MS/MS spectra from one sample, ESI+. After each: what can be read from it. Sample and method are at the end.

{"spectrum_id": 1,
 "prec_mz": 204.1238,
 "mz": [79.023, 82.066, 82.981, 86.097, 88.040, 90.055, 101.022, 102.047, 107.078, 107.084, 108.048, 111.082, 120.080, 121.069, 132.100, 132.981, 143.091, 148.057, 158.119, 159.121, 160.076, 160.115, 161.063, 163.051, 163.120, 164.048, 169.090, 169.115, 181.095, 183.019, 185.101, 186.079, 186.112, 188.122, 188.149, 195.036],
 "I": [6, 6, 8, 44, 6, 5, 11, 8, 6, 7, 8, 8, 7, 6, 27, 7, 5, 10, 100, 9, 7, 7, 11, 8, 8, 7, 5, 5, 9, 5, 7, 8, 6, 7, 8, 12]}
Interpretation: Main product ions: 120.080 C8H10N+, 111.082 C7H11O+, 86.097 C5H12N+. The ion is C9H18NO4+. RT = 171 s

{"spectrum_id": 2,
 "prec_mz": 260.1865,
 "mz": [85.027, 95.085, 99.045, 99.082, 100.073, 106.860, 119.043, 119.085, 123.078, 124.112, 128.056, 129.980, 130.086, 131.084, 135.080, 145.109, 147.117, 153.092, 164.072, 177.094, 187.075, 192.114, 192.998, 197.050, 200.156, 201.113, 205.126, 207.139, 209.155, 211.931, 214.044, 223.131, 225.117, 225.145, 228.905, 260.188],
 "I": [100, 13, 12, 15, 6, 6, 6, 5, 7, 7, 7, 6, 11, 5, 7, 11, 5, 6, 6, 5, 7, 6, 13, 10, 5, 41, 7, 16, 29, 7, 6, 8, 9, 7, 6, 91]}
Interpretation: Losses from the precursor: C3H9N to 201.113. Small ions: 124.112 C8H14N+, 99.045 C5H7O2+. RT = 172 s

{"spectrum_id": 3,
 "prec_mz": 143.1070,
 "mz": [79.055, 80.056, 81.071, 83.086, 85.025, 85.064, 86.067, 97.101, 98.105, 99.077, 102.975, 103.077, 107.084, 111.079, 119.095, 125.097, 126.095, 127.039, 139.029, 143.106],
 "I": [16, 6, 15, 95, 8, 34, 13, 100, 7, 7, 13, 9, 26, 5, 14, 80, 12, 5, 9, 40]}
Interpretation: Losses from the precursor: H2O to 125.097, CH2O2 to 97.101, C2H4O2 to 83.086. The ion is C8H15O2+. A better scan would help confirm this. RT = 173 s.
Ranked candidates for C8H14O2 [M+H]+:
  CCCC1CCCC(=O)O1 (22%)
  gamma-Octanolactone, CCCCC1CCC(=O)O1 (13%)
  Cyclohexylacetic acid, O=C(O)CC1CCCCC1 (8%)
  not listed (57%)

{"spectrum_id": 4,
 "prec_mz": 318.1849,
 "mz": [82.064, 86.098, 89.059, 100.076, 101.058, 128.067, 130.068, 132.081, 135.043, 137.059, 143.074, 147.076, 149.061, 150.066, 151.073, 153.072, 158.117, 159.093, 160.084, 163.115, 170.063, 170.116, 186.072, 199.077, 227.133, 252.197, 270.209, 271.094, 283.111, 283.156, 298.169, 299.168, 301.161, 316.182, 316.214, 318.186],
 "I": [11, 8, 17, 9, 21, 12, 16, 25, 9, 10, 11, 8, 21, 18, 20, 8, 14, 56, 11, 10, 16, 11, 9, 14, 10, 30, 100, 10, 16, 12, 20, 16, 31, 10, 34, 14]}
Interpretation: Small ions: 132.081 C9H10N+, 100.076 C5H10NO+, 89.059 C4H9O2+. Commonly read as 89.059 (polyethylene glycol unit), though other structures fit. RT = 173 s

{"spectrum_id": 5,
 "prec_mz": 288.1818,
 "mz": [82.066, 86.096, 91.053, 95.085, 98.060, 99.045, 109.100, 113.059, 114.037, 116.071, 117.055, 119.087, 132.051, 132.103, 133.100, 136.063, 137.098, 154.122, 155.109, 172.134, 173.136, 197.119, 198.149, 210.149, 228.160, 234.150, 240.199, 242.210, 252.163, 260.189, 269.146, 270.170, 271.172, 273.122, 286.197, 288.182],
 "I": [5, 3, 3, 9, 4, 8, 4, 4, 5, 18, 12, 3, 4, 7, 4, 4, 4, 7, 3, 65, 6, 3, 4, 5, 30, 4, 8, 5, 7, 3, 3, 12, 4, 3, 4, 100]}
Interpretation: Losses from the precursor: H2O to 270.170, C2H4O2 to 228.160. Ion C14H26NO5+, likely [M+H]+ of C14H25NO5; structure open. A better scan would help confirm this. RT = 174 s

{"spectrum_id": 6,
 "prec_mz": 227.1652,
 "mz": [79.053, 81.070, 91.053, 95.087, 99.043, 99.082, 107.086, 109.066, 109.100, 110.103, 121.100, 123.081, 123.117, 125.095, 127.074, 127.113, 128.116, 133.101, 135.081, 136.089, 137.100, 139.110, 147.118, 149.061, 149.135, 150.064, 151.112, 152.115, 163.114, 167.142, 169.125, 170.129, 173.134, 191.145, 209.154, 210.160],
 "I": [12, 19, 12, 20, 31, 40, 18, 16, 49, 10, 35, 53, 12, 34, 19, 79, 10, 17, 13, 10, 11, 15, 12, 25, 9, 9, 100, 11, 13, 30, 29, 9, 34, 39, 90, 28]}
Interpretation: Losses from the precursor: H2O to 209.154, 2 H2O to 191.145. Ion C13H23O3+, likely [M+H]+ of C13H22O3; structure open. A better scan would help confirm this. RT = 176 s

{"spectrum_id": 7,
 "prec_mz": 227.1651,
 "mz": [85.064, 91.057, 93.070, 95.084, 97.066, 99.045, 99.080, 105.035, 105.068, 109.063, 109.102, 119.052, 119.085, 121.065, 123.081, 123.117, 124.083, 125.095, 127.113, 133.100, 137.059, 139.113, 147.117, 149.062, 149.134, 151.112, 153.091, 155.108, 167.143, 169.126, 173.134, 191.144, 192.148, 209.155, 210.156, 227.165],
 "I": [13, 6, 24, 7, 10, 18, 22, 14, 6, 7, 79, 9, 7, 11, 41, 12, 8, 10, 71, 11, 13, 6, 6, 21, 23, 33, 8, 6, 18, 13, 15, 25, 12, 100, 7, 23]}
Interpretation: Losses from the precursor: H2O to 209.155, 2 H2O to 191.144, 3 H2O to 173.134, C2H4O2 to 167.143. Ion C13H23O3+, likely [M+H]+ of C13H22O3; structure open. RT = 178 s.
Ranked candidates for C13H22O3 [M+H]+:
  6,6-dimethyl-2,5,10-undecanetrione, CC(=O)CCCC(C)(C)C(=O)CCC(C)=O (19%)
  not listed (81%)

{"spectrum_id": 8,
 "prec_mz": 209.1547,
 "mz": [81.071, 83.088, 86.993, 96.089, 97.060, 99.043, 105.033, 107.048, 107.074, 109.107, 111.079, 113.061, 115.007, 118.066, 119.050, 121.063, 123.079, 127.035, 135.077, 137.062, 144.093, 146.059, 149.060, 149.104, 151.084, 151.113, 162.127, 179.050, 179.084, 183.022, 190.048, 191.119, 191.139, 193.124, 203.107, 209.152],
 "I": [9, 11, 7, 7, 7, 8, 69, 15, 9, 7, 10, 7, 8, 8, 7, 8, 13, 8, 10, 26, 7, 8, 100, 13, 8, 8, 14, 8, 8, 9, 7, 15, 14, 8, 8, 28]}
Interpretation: Ion formula probably C13H21O2+. Some main peaks are unassigned, so the spectrum may be mixed. RT = 178 s

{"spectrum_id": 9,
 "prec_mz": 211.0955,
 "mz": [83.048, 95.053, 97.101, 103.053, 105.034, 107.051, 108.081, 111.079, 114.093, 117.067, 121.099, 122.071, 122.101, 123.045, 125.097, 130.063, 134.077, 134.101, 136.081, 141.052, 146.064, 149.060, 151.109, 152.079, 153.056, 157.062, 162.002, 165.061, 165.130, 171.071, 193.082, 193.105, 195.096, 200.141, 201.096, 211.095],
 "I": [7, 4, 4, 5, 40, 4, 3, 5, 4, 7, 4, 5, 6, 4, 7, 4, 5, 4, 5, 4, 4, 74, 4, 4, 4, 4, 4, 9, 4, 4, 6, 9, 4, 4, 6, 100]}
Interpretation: Ion formula probably C9H16NaO4+. A better scan would help confirm this. RT = 179 s

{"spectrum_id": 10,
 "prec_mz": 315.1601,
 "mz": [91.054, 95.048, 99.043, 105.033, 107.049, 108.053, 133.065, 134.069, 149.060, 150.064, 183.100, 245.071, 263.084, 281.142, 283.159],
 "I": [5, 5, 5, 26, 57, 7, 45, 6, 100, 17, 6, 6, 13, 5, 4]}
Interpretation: Ion C19H23O4+, likely [M+H]+ of C19H22O4; structure open. A better scan would help confirm this. RT = 179 s

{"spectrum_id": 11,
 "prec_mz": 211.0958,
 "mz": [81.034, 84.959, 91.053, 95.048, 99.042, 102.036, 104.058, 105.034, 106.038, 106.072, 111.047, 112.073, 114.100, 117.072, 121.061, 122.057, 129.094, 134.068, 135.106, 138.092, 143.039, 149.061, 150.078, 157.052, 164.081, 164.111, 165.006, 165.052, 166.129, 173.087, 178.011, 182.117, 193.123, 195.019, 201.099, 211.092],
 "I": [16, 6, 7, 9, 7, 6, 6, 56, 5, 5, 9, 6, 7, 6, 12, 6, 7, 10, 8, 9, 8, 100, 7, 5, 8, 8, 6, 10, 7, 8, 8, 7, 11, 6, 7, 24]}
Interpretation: Ion formula probably C9H16NaO4+. A better scan would help confirm this. RT = 181 s

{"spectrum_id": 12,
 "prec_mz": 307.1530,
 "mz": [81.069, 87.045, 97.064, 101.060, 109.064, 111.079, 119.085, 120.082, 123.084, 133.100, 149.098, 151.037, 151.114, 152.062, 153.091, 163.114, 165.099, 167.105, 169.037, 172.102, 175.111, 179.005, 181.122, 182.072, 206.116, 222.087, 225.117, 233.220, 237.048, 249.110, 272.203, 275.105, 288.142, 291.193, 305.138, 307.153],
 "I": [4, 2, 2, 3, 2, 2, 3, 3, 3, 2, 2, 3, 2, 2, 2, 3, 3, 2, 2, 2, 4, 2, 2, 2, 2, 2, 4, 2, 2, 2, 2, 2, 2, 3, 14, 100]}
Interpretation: Losses from the precursor: C5H8O4 to 175.111. Small ions: 101.060 C5H9O2+, 87.045 C4H7O2+. RT = 182 s

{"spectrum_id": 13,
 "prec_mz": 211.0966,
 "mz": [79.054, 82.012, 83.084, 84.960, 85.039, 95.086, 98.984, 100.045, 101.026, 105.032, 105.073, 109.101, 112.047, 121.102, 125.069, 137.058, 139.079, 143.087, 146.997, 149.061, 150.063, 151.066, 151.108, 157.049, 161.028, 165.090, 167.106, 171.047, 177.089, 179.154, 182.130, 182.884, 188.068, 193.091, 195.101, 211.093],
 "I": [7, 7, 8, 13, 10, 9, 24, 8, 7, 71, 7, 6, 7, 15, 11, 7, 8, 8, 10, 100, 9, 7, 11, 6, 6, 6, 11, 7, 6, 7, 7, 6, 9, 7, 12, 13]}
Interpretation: Losses from the precursor: CO2 to 167.106. The ion is C11H15O4+. A better scan would help confirm this. Some main peaks are unassigned, so the spectrum may be mixed. RT = 184 s

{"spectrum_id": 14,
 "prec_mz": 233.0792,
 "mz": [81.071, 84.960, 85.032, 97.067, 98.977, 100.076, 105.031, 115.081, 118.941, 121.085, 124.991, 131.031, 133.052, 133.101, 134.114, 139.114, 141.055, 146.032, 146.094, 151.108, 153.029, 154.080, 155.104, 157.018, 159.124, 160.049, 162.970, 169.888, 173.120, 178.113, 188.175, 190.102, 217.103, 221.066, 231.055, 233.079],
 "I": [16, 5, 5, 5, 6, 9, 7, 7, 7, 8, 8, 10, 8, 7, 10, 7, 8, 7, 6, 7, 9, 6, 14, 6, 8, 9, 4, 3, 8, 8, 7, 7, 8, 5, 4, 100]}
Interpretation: Ion formula probably C11H14NaO4+. A better scan would help confirm this. RT = 184 s

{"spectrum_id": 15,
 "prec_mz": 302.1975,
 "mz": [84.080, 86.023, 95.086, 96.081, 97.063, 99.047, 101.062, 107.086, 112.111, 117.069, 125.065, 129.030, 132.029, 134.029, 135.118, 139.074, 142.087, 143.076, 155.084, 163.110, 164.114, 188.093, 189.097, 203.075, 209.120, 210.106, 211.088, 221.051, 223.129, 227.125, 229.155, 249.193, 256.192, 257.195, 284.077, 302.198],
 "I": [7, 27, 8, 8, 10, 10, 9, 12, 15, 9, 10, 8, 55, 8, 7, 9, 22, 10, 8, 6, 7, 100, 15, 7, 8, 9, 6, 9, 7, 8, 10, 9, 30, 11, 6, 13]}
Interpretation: Losses from the precursor: CH2O2 to 256.192. Assigned ions: 256.192 C14H26NO3+, 188.093 C8H14NO4+, 132.029 C4H6NO4+. Ion formula probably C15H28NO5+. RT = 185 s

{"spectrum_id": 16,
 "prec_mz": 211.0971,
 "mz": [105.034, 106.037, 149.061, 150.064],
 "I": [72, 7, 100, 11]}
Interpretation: [M+H]+ of C11H14O4, probably 2-(2-Hydroxyethoxy)ethyl benzoate, O=C(OCCOCCO)c1ccccc1. RT = 185 s.
Ranked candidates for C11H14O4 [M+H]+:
  2-(2-Hydroxyethoxy)ethyl benzoate, O=C(OCCOCCO)c1ccccc1 (76%)
  not listed (24%)

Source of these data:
Source: Homo sapiens
Acquired on: maXis
Preparation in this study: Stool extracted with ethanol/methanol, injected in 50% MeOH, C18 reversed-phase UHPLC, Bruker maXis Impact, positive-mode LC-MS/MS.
Sample: recent antibiotic use: <6 months; material: stool; clinical group: rotavirus vaccine responder; extract: ethanol extraction
Data set: CMI - UVA Fecal Metabolomics 10.11.2018
